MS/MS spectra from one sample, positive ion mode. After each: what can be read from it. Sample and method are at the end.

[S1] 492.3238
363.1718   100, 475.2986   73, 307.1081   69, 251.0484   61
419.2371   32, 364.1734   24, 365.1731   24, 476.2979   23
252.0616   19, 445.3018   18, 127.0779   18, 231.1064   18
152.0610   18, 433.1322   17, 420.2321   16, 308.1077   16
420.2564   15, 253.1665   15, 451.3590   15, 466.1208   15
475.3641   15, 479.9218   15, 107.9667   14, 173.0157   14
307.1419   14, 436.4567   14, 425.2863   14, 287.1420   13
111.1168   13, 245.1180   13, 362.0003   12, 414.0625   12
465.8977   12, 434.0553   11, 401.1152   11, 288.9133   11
Tentative composition C28H47NO4P+. Another ion of the same compound would help confirm this. It comes off at 462 s.

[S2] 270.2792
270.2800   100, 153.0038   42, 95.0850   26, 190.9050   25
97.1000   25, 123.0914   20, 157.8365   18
Tentative composition C17H36NO+. This scan alone may not settle the call. It comes off at 502 s.

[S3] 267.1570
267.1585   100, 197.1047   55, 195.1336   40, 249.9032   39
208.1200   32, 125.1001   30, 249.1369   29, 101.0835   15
Tentative composition C15H23O4+. This scan alone may not settle the call. Some main peaks are unassigned, so the spectrum may be mixed. It comes off at 495 s.

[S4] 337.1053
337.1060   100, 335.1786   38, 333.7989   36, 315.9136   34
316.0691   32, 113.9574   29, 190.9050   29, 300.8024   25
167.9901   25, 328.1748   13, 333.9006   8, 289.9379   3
Tentative composition C18H18NaO5+. Another ion of the same compound would help confirm this. Some main peaks are unassigned, so the spectrum may be mixed. It comes off at 507 s.

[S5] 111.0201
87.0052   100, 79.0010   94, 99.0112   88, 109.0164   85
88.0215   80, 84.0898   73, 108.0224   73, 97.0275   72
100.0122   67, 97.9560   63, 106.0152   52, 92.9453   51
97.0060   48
Tentative composition C2H8O3P+. This scan alone may not settle the call. Some main peaks are unassigned, so the spectrum may be mixed. It comes off at 486 s.

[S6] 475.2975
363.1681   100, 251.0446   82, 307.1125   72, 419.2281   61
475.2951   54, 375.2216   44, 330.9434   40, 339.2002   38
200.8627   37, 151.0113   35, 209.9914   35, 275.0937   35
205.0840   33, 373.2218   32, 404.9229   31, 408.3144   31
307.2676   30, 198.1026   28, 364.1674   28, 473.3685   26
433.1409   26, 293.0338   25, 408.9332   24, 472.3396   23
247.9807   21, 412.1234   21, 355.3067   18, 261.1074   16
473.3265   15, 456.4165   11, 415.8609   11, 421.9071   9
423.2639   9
Tentative composition C28H44O4P+. Some main peaks are unassigned, so the spectrum may be mixed. It comes off at 467 s.

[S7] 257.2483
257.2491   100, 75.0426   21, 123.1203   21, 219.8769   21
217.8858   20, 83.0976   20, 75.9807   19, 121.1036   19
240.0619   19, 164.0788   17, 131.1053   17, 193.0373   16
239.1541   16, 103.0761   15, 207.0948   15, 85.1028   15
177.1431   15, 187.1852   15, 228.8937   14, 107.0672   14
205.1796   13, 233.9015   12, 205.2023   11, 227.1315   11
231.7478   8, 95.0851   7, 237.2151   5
Tentative composition C16H33O2+. Some main peaks are unassigned, so the spectrum may be mixed. It comes off at 475 s.

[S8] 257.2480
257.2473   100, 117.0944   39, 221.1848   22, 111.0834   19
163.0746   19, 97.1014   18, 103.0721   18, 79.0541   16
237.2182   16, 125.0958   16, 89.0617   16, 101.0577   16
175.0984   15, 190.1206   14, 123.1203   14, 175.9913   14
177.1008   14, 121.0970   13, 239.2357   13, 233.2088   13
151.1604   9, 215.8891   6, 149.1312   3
Tentative composition C16H33O2+. Some main peaks are unassigned, so the spectrum may be mixed. It comes off at 473 s.

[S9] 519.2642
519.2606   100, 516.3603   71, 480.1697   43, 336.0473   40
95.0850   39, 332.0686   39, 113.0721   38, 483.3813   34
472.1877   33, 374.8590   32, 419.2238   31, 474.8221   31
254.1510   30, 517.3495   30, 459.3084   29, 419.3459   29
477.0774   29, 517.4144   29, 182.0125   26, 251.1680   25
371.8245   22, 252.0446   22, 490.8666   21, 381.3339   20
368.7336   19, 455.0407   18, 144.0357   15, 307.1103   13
Fragments with one fitting formula: 113.0721 C5H9N2O+, 95.0850 C7H11+. It comes off at 464 s.

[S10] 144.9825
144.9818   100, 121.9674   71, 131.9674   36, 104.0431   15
Tentative composition C5H2N2NaS+. It comes off at 506 s.

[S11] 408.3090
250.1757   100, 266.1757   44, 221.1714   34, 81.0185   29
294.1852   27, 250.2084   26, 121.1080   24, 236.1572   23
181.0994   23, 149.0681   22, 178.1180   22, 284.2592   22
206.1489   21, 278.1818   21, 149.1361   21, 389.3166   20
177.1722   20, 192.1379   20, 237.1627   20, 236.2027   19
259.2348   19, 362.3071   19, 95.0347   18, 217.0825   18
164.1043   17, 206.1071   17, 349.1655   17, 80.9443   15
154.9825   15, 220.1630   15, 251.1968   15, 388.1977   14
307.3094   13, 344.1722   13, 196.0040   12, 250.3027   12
No confident match or formula. It comes off at 475 s.

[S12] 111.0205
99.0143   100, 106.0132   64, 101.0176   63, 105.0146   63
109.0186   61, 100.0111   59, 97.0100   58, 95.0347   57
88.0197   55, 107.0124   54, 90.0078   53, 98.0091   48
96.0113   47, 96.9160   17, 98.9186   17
Tentative composition C2H8O3P+. Some main peaks are unassigned, so the spectrum may be mixed. It comes off at 485 s.

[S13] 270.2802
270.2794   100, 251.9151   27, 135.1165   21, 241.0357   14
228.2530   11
Tentative composition C17H36NO+. This scan alone may not settle the call. It comes off at 500 s.

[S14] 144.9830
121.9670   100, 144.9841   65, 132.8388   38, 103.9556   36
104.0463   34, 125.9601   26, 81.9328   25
Likely inorganic or metal-containing ion. Estimated probability 0.80. It comes off at 505 s.

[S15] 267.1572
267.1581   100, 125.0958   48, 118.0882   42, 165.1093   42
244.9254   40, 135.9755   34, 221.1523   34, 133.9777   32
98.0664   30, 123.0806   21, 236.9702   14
Tentative composition C15H23O4+. This scan alone may not settle the call. It comes off at 469 s.

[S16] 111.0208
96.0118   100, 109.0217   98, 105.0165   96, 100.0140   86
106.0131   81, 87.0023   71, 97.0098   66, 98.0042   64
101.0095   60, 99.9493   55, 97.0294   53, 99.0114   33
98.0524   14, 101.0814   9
Tentative composition C2H8O3P+. This scan alone may not settle the call. Some main peaks are unassigned, so the spectrum may be mixed. It comes off at 487 s.

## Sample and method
Organism listed for the study: Homo sapiens
Acquired on: maXis
Preparation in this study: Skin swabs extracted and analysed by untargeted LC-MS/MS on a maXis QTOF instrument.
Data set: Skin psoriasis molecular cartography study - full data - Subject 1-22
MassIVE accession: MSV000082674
